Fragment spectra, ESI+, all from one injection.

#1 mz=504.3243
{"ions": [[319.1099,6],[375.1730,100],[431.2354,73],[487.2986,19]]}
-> Precursor loses NH3 to 487.2986. Main product ions: 487.2986 C29H44O4P+, 431.2354 C25H36O4P+, 375.1730 C21H28O4P+. Best ion formula, uncertain: C29H47NO4P+. Elutes at 333 s.
Candidates for C29H43O4P [M+NH4]+, with the chance of each: CC(C)(C)c1cc2c(c(C(C)(C)C)c1)OP(=O)(O)Oc1c(cc(C(C)(C)C)cc1C(C)(C)C)C2: 0.47; something else: 0.53

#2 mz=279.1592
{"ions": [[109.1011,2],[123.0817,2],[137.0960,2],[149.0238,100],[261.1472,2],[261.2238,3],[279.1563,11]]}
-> Tentatively Dibutyl phthalate, CCCCOC(=O)c1ccccc1C(=O)OCCCC or a related isomer (C16H22O4, [M+H]+). Elutes at 333 s.
Candidates for C16H22O4 [M+H]+, with the chance of each: Dibutyl phthalate, CCCCOC(=O)c1ccccc1C(=O)OCCCC: 0.51; Diisobutyl phthalate, CC(C)COC(=O)c1ccccc1C(=O)OCC(C)C: 0.07; MEHP, CCCCC(CC)COC(=O)c1ccccc1C(=O)O: 0.05; something else: 0.37

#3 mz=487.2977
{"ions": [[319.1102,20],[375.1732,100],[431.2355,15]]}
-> Precursor loses C4H8 to 431.2355. Assigned ions: 431.2355 C25H36O4P+, 375.1732 C21H28O4P+, 319.1102 C17H20O4P+. [M+H]+ of C29H43O4P; best candidate, uncertain: CC(C)(C)c1cc2c(c(C(C)(C)C)c1)OP(=O)(O)Oc1c(cc(C(C)(C)C)cc1C(C)(C)C)C2. Likely class: Organic phosphoric acids and derivatives. Elutes at 339 s.
Candidates for C29H43O4P [M+H]+, with the chance of each: CC(C)(C)c1cc2c(c(C(C)(C)C)c1)OP(=O)(O)Oc1c(cc(C(C)(C)C)cc1C(C)(C)C)C2: 0.54; CC(C)(C)c1ccc2c(C(C)(C)C)c1Cc1c(C(C)(C)C)ccc(c1C(C)(C)C)OP(=O)(O)O2: 0.04; COP1(=O)Oc2c(cc(C(C)(C)C)cc2C(C)(C)C)-c2cc(C(C)(C)C)cc(C(C)(C)C)c2O1: 0.04; CC(C)(C)c1cc2c(c(C(C)(C)C)c1)Cc1c(cc(C(C)(C)C)cc1C(C)(C)C)OP(=O)(O)O2: 0.04; something else: 0.34

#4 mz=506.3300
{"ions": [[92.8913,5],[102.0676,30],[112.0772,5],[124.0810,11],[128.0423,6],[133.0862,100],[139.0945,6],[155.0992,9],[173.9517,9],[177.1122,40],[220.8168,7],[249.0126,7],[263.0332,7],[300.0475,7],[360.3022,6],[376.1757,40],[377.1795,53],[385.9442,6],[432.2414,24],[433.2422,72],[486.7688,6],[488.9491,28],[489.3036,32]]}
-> Precursor loses NH3 to 489.3036. Low-mass fragments fit 133.0862 C6H13O3+. Commonly read as 133.0862 (polyethylene glycol unit), though other structures fit. Ranked ion formulas (unconfirmed): C29H48NO4S+ 0.48. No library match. Elutes at 340 s.

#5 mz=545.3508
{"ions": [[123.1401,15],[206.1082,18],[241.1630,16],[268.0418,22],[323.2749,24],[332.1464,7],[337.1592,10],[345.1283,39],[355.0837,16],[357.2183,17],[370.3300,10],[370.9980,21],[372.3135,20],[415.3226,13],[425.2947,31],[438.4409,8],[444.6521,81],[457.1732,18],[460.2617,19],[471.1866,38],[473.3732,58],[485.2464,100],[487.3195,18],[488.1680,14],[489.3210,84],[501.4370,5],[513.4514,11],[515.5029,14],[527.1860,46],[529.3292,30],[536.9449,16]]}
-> Best ion formula, uncertain: C31H50N2O4P+. Another ion of the same compound would help confirm this. Elutes at 342 s.

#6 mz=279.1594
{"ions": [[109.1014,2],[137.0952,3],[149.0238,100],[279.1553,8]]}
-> Tentatively Dibutyl phthalate, CCCCOC(=O)c1ccccc1C(=O)OCCCC or a related isomer (C16H22O4, [M+H]+). Likely class: Benzene and substituted derivatives. Elutes at 343 s.
Candidates for C16H22O4 [M+H]+, with the chance of each: Dibutyl phthalate, CCCCOC(=O)c1ccccc1C(=O)OCCCC: 0.51; Diisobutyl phthalate, CC(C)COC(=O)c1ccccc1C(=O)OCC(C)C: 0.07; MEHP, CCCCC(CC)COC(=O)c1ccccc1C(=O)O: 0.05; something else: 0.37

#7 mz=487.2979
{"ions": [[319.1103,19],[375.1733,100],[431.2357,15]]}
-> Precursor loses C4H8 to 431.2357. [M+H]+ of C29H43O4P; best candidate, uncertain: CC(C)(C)c1cc2c(c(C(C)(C)C)c1)OP(=O)(O)Oc1c(cc(C(C)(C)C)cc1C(C)(C)C)C2. Likely class: Organic phosphoric acids and derivatives. Elutes at 347 s.
Candidates for C29H43O4P [M+H]+, with the chance of each: CC(C)(C)c1cc2c(c(C(C)(C)C)c1)OP(=O)(O)Oc1c(cc(C(C)(C)C)cc1C(C)(C)C)C2: 0.54; CC(C)(C)c1ccc2c(C(C)(C)C)c1Cc1c(C(C)(C)C)ccc(c1C(C)(C)C)OP(=O)(O)O2: 0.04; COP1(=O)Oc2c(cc(C(C)(C)C)cc2C(C)(C)C)-c2cc(C(C)(C)C)cc(C(C)(C)C)c2O1: 0.04; CC(C)(C)c1cc2c(c(C(C)(C)C)c1)Cc1c(cc(C(C)(C)C)cc1C(C)(C)C)OP(=O)(O)O2: 0.04; something else: 0.34

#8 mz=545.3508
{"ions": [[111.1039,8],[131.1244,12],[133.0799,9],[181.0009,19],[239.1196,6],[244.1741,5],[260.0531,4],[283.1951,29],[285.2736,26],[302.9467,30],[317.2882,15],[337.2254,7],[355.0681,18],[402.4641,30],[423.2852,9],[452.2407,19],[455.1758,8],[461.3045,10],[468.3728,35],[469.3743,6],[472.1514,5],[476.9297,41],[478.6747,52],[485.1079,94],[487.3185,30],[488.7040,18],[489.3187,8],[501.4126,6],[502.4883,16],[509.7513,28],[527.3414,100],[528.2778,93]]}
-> Precursor loses H2O to 527.3414. Best ion formula, uncertain: C31H50N2O4P+. Another ion of the same compound would help confirm this. Much of the strong signal is not assigned to this ion. Elutes at 351 s.

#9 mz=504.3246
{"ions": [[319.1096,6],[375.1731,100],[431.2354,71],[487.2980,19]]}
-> Precursor loses NH3 to 487.2980. Best ion formula, uncertain: C29H47NO4P+. Elutes at 351 s.
Candidates for C29H43O4P [M+NH4]+, with the chance of each: CC(C)(C)c1cc2c(c(C(C)(C)C)c1)OP(=O)(O)Oc1c(cc(C(C)(C)C)cc1C(C)(C)C)C2: 0.47; something else: 0.53

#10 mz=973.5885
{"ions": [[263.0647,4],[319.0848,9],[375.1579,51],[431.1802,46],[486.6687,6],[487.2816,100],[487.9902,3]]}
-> Best ion formula, uncertain: C58H87O8P2+. This scan alone may not settle the call. Elutes at 357 s.

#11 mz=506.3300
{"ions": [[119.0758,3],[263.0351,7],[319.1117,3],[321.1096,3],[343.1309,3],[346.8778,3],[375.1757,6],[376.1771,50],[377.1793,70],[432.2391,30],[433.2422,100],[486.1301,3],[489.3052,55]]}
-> Precursor loses NH3 to 489.3052. Best ion formula, uncertain: C29H47NO4P+. The selected precursor is its M+2 isotope peak. Elutes at 358 s.

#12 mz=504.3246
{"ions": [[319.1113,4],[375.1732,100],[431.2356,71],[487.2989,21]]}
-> Precursor loses NH3 to 487.2989. Best ion formula, uncertain: C29H47NO4P+. Elutes at 361 s.
Candidates for C29H43O4P [M+NH4]+, with the chance of each: CC(C)(C)c1cc2c(c(C(C)(C)C)c1)OP(=O)(O)Oc1c(cc(C(C)(C)C)cc1C(C)(C)C)C2: 0.47; something else: 0.53

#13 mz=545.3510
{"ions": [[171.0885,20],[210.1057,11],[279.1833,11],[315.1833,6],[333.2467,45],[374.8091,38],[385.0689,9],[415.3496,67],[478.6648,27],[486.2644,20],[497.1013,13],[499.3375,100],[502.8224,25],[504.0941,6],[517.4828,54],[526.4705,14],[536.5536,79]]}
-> Best ion formula, uncertain: C31H50N2O4P+. Another ion of the same compound would help confirm this. Elutes at 362 s.

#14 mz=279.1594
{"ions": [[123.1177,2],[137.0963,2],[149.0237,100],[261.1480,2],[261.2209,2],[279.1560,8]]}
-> Tentatively Dibutyl phthalate, CCCCOC(=O)c1ccccc1C(=O)OCCCC or a related isomer (C16H22O4, [M+H]+). Likely class: Benzene and substituted derivatives. Elutes at 364 s.
Candidates for C16H22O4 [M+H]+, with the chance of each: Dibutyl phthalate, CCCCOC(=O)c1ccccc1C(=O)OCCCC: 0.51; Diisobutyl phthalate, CC(C)COC(=O)c1ccccc1C(=O)OCC(C)C: 0.07; MEHP, CCCCC(CC)COC(=O)c1ccccc1C(=O)O: 0.05; something else: 0.37

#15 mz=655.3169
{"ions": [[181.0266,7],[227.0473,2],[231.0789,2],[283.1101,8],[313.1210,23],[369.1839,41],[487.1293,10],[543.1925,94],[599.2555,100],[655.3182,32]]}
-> Precursor loses C4H8 to 599.2555. Ranked ion formulas (unconfirmed): C33H53O9P2+ 0.30. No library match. Elutes at 366 s.

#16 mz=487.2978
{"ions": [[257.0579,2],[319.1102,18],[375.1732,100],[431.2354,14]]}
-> Precursor loses C4H8 to 431.2354. [M+H]+ of C29H43O4P; best candidate, uncertain: CC(C)(C)c1cc2c(c(C(C)(C)C)c1)OP(=O)(O)Oc1c(cc(C(C)(C)C)cc1C(C)(C)C)C2. Elutes at 367 s.
Candidates for C29H43O4P [M+H]+, with the chance of each: CC(C)(C)c1cc2c(c(C(C)(C)C)c1)OP(=O)(O)Oc1c(cc(C(C)(C)C)cc1C(C)(C)C)C2: 0.53; CC(C)(C)c1ccc2c(C(C)(C)C)c1Cc1c(C(C)(C)C)ccc(c1C(C)(C)C)OP(=O)(O)O2: 0.04; COP1(=O)Oc2c(cc(C(C)(C)C)cc2C(C)(C)C)-c2cc(C(C)(C)C)cc(C(C)(C)C)c2O1: 0.04; CC(C)(C)c1cc2c(c(C(C)(C)C)c1)Cc1c(cc(C(C)(C)C)cc1C(C)(C)C)OP(=O)(O)O2: 0.04; something else: 0.35

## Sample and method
Sample origin: Homo sapiens
Instrument: LTQ Velos ETD
Clinical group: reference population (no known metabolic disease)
Material: cerebrospinal fluid
Method: lipidomics LC-MS/MS positive mode
Study: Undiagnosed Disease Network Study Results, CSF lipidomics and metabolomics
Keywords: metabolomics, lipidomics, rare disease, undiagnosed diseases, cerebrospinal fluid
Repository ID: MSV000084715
